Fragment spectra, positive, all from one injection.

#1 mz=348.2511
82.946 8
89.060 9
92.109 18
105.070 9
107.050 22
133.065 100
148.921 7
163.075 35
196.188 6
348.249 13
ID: A weak lead: FA 17:1 amide of glycine, C19H35NO3, [M+Na]+. This ion alone may not settle the call. (p = 0.65). Eluted at 4.0 min.
Assigned peaks: 105.070 C8H9+ | 107.050 C7H7O+ | 133.065 C9H9O+ | 163.075 C10H11O2+ | 348.249 C19H35NNaO3+ (precursor)

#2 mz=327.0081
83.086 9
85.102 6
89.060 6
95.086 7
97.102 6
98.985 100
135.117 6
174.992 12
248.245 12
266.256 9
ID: C9H19Cl3O4P+; most likely C9H18Cl3O4P as [M+H]+. No structure assigned. Eluted at 4.1 min.

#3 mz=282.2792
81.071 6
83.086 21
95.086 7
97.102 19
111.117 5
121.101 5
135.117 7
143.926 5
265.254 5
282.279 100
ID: Neutral losses: NH3 to 265.254. Low-mass fragments fit 111.117 C8H15+, 97.102 C7H13+, 95.086 C7H11+. Eluted at 4.1 min.

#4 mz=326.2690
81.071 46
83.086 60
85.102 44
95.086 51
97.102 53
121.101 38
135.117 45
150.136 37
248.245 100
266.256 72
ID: Ion formula C19H36NO3+; adduct and structure open. (p = 0.98). Eluted at 4.1 min.
Assigned peaks: 81.071 C6H9+ | 83.086 C6H11+ | 85.102 C6H13+ | 95.086 C7H11+ | 97.102 C7H13+ | 121.101 C9H13+ | 135.117 C10H15+

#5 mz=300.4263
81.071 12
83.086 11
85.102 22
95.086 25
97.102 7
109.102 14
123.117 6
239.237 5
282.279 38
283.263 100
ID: Low-mass fragments fit 97.102 C7H13+, 95.086 C7H11+, 85.102 C6H13+, 83.086 C6H11+, 81.071 C6H9+. Eluted at 4.2 min.

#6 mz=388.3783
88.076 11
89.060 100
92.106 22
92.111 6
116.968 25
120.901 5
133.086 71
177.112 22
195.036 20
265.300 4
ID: Low-mass fragments fit 89.060 C4H9O2+, 88.076 C4H10NO+. Eluted at 4.3 min.

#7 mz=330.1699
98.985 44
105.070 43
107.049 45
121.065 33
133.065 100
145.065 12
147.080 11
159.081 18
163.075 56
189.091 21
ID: [M+NH4]+ of C19H20O4; a weak lead is c1cc(OCC2CO2)ccc1Cc1ccc(OCC2CO2)cc1 or something close to it. Likely class: Benzene and substituted derivatives. (p = 0.57). Eluted at 4.3 min.
Possible structures for C19H20O4 [M+NH4]+ (probability): c1cc(OCC2CO2)ccc1Cc1ccc(OCC2CO2)cc1 0.15 | c1ccc(OCC2CO2)c(Cc2ccccc2OCC2CO2)c1 0.12 | c1ccc(OCC2CO2)c(Cc2ccc(OCC3CO3)cc2)c1 0.07 | other 0.66
Assigned peaks: 105.070 C8H9+ | 107.049 C7H7O+ | 121.065 C8H9O+ | 133.065 C9H9O+ | 145.065 C10H9O+ | 147.080 C10H11O+ | 159.081 C11H11O+ | 163.075 C10H11O2+ | 189.091 C12H13O2+

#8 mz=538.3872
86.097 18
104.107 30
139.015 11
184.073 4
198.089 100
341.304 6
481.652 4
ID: C27H57NO7P+; most likely C27H56NO7P as [M+H]+. No structure assigned. (p = 0.86). Eluted at 4.4 min.
Possible structures (probability): CCCCCCCCCCCCCCCCOCC(COP(=O)([O-])OCCC[N+](C)(C)C)OC(C)=O as [M+H]+ 0.07 | CCCCCCCCCCCCCCCCOCC(COP(=O)(OC)OCC[N+](C)(C)C)OC(C)=O as [M]+ 0.04 | CCCCCCCCCCCCCCCCCC(=O)OCC(O)COP(=O)([O-])OCCC[N+](C)(C)C as [M+H]+ 0.04 | other 0.85
Assigned peaks: 86.097 C5H12N+ | 104.107 C5H14NO+ | 139.015 C3H8O4P+ | 198.089 C10H14O4+•

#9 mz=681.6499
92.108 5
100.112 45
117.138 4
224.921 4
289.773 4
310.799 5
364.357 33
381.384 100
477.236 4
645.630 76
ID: Ion formula C42H85N2O4+; adduct and structure open. Eluted at 4.4 min.

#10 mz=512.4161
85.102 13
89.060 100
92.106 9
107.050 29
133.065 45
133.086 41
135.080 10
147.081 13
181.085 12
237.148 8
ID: Ion formula probably C26H58NO8+. This spectrum alone may not be enough to confirm it. (p = 0.71). Eluted at 4.5 min.
Possible structures for C26H54O8 [M+NH4]+ (probability): Dodecylheptaglycol, CCCCCCCCCCCCOCCOCCOCCOCCOCCOCCOCCO 0.45 | other 0.55
Assigned peaks: 85.102 C6H13+ | 89.060 C4H9O2+ | 107.050 C7H7O+ | 133.065 C9H9O+ | 133.086 C6H13O3+ | 135.080 C9H11O+ | 147.081 C10H11O+

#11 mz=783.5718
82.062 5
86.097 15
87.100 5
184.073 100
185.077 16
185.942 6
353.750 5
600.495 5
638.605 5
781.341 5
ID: Ion formula probably C42H82NNaO8P+. Likely class: Glycerophospholipids. What was isolated is the M+1 isotope of that ion. (p = 0.88). Eluted at 4.6 min.

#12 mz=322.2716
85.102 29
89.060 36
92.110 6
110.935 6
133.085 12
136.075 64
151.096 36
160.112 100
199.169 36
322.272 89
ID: Ion formula C18H37NNaO2+; adduct and structure open. This ion alone may not settle the call. Eluted at 4.6 min.

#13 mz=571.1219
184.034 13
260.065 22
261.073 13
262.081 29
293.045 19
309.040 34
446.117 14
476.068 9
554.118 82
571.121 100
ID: Ion formula probably C36H27OS3+. Eluted at 4.6 min.

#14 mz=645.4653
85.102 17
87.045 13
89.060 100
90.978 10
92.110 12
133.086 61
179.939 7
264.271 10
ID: Low-mass fragments fit 133.086 C6H13O3+, 89.060 C4H9O2+, 87.045 C4H7O2+, 85.102 C6H13+. Eluted at 4.7 min.

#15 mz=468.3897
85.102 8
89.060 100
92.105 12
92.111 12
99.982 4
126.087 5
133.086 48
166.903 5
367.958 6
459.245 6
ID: C24H54NO7+; most likely C24H50O7 as [M+NH4]+. No structure assigned. Likely class: Organooxygen compounds. (p = 0.73). Eluted at 4.7 min.
Possible structures for C24H50O7 [M+NH4]+ (probability): Hexaethylene glycol monododecyl ether, CCCCCCCCCCCCOCCOCCOCCOCCOCCOCCO 0.31 | other 0.69
Assigned peaks: 85.102 C6H13+

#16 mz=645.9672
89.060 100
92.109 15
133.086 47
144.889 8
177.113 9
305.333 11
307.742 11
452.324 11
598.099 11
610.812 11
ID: Low-mass fragments fit 133.086 C6H13O3+, 89.060 C4H9O2+. Eluted at 4.8 min.

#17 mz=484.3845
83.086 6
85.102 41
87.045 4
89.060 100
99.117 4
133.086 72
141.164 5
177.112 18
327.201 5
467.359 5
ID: [M+NH4]+ of C24H50O8; a weak lead is CCCCCCCCCCOCCOCCOCCOCCOCCOCCOCCO or something close to it. Likely class: Organooxygen compounds. (p = 0.54). Eluted at 4.8 min.
Possible structures for C24H50O8 [M+NH4]+ (probability): CCCCCCCCCCOCCOCCOCCOCCOCCOCCOCCO 0.54 | other 0.46
Assigned peaks: 83.086 C6H11+ | 85.102 C6H13+ | 87.045 C4H7O2+ | 89.060 C4H9O2+ | 133.086 C6H13O3+ | 141.164 C10H21+ | 177.112 C8H17O4+ | 467.359 C24H51O8+ (loss of NH3)

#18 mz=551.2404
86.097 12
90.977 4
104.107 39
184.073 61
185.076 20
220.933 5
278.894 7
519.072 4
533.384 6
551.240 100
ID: Low-mass fragments fit 104.107 C5H14NO+, 86.097 C5H12N+. Eluted at 4.9 min.

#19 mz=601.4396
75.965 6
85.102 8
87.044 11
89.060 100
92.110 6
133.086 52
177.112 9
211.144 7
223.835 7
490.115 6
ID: Low-mass fragments fit 133.086 C6H13O3+, 89.060 C4H9O2+, 87.044 C4H7O2+, 85.102 C6H13+. Eluted at 4.9 min.

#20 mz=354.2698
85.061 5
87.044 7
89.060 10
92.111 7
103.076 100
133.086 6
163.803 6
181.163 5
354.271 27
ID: Low-mass fragments fit 133.086 C6H13O3+, 103.076 C5H11O2+, 89.060 C4H9O2+, 87.044 C4H7O2+. Eluted at 5.0 min.

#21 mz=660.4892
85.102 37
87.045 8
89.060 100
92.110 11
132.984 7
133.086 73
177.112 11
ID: [M+NH4]+ of C32H66O12; a weak lead is CCCCCCCCCCOCCOCCOCCOCCOCCOCCOCCOCCOCCOCCOCCO or something close to it. Likely class: Organooxygen compounds. (p = 0.52). Eluted at 5.0 min.
Possible structures for C32H66O12 [M+NH4]+ (probability): CCCCCCCCCCOCCOCCOCCOCCOCCOCCOCCOCCOCCOCCOCCO 0.35 | other 0.65
Assigned peaks: 85.102 C6H13+ | 87.045 C4H7O2+ | 89.060 C4H9O2+ | 133.086 C6H13O3+ | 177.112 C8H17O4+

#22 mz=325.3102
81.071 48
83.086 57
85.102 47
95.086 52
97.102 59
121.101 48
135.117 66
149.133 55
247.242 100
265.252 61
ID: Ion formula C21H41O2+; adduct and structure open. Likely class: Fatty Acyls. (p = 1.00). Eluted at 5.0 min.
Assigned peaks: 81.071 C6H9+ | 83.086 C6H11+ | 85.102 C6H13+ | 95.086 C7H11+ | 97.102 C7H13+ | 121.101 C9H13+ | 135.117 C10H15+ | 149.133 C11H17+

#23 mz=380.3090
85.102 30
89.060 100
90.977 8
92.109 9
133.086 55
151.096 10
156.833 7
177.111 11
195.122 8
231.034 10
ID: Low-mass fragments fit 89.060 C4H9O2+, 85.102 C6H13+. Eluted at 5.1 min.

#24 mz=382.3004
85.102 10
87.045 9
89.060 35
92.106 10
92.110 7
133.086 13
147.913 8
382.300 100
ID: Low-mass fragments fit 133.086 C6H13O3+, 89.060 C4H9O2+, 87.045 C4H7O2+, 85.102 C6H13+. Eluted at 5.2 min.

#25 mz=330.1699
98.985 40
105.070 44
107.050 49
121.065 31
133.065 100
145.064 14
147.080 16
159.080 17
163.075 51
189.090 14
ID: [M+NH4]+ of C19H20O4; a weak lead is c1cc(OCC2CO2)ccc1Cc1ccc(OCC2CO2)cc1 or something close to it. Likely class: Benzene and substituted derivatives. (p = 0.57). Eluted at 5.3 min.
Possible structures for C19H20O4 [M+NH4]+ (probability): c1cc(OCC2CO2)ccc1Cc1ccc(OCC2CO2)cc1 0.15 | c1ccc(OCC2CO2)c(Cc2ccccc2OCC2CO2)c1 0.12 | c1ccc(OCC2CO2)c(Cc2ccc(OCC3CO3)cc2)c1 0.07 | other 0.66
Assigned peaks: 105.070 C8H9+ | 107.050 C7H7O+ | 121.065 C8H9O+ | 133.065 C9H9O+ | 145.064 C10H9O+ | 147.080 C10H11O+ | 159.080 C11H11O+ | 163.075 C10H11O2+

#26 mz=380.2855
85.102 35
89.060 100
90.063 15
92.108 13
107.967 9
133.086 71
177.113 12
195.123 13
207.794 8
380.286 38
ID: Low-mass fragments fit 89.060 C4H9O2+, 85.102 C6H13+. Eluted at 5.6 min.

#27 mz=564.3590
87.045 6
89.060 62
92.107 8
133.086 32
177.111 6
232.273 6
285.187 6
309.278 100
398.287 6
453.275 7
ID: Ion formula probably C24H54NO13+. Eluted at 5.6 min.

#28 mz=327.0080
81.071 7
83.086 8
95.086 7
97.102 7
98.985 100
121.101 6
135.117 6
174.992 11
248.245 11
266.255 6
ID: C9H19Cl3O4P+; most likely C9H18Cl3O4P as [M+H]+. No structure assigned. Eluted at 5.6 min.

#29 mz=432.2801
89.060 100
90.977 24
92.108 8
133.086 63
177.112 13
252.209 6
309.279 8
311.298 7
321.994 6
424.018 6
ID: Low-mass fragments fit 133.086 C6H13O3+, 89.060 C4H9O2+. Eluted at 5.6 min.

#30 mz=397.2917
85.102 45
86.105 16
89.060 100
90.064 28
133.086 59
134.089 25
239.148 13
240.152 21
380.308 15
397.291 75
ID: Low-mass fragments fit 133.086 C6H13O3+, 89.060 C4H9O2+, 85.102 C6H13+. Eluted at 5.7 min.

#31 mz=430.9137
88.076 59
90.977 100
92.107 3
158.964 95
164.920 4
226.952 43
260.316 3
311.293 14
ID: Likely salt cluster ion: C6H6O12Na7+. (p = 0.84). Eluted at 5.8 min.

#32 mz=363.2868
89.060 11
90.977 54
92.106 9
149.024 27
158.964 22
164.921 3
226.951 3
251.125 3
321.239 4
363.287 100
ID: Low-mass fragments fit 149.024 C8H5O3+, 89.060 C4H9O2+. Eluted at 5.8 min.

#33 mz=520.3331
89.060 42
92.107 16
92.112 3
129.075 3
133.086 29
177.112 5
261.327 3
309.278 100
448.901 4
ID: Ion formula probably C22H50NO12+. Eluted at 5.8 min.

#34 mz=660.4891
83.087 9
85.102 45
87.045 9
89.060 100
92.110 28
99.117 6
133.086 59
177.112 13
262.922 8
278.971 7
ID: [M+NH4]+ of C32H66O12; a weak lead is CCCCCCCCCCOCCOCCOCCOCCOCCOCCOCCOCCOCCOCCOCCO or something close to it. Likely class: Organooxygen compounds. (p = 0.52). Eluted at 5.9 min.
Possible structures for C32H66O12 [M+NH4]+ (probability): CCCCCCCCCCOCCOCCOCCOCCOCCOCCOCCOCCOCCOCCOCCO 0.35 | other 0.65
Assigned peaks: 83.087 C6H11+ | 85.102 C6H13+ | 87.045 C4H7O2+ | 89.060 C4H9O2+ | 99.117 C7H15+ | 133.086 C6H13O3+ | 177.112 C8H17O4+

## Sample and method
Source: Homo sapiens
Instrument: Exactive (Thermo Scientific)
Strain: HepG2
Treatment: untreated control
Material: hepatoma cells
Extract: chloroform/methanol
Title: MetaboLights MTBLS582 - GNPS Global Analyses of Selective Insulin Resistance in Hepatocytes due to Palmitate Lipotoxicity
